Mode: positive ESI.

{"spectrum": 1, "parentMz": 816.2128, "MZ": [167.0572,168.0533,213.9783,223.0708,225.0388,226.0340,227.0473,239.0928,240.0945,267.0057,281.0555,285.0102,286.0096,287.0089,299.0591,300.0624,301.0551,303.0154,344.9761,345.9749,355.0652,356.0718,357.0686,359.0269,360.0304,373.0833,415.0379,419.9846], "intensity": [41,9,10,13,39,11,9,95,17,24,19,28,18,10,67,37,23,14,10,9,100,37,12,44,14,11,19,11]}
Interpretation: Reads as siloxane background ion. Eluted at 566 s.

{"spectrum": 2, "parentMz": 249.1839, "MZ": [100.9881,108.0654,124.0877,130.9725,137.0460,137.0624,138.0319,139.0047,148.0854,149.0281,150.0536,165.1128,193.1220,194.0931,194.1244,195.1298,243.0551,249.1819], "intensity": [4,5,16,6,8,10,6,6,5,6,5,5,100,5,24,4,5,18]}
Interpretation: Neutral losses: C4H8 to 193.1220. Eluted at 364 s.

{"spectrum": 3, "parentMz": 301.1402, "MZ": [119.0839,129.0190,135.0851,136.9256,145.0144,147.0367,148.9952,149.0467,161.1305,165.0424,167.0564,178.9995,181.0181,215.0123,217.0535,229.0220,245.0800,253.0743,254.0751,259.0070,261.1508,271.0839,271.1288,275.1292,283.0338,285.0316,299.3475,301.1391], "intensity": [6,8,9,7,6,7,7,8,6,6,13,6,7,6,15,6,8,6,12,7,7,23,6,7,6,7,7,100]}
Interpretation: Neutral losses: CH2O to 271.1288. Fragments with one fitting formula: 167.0564 C6H7N4O2+. Eluted at 386 s.

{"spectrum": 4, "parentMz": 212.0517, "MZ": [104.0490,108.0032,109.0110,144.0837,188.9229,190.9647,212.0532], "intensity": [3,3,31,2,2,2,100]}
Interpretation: Best ion formula, uncertain: C13H10NS+. Eluted at 353 s.
Annotated peaks: 212.0532 C13H10NS+ precursor; 109.0110 C6H5S+ (loss of C7H5N); 104.0490 C7H6N+ (loss of C6H4S)

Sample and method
Organism listed for the study: Coral
Mass spectrometer: Q Exactive
Project: Coral Organelles
MassIVE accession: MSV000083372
